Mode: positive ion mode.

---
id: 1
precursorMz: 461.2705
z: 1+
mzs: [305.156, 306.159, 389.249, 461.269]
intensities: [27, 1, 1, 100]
label: ["C12H26NaO7+", null, null, "C21H42NaO9+ precursor"]
ID: Ion C21H42NaO9+, likely [M+Na]+ of C21H42O9; structure open. This ion alone may not settle the call. Confidence 0.86. It comes off at 420 s.

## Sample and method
Source given for the study: environmental samples
Acquired on: LTQ Orbitrap Elite
Material: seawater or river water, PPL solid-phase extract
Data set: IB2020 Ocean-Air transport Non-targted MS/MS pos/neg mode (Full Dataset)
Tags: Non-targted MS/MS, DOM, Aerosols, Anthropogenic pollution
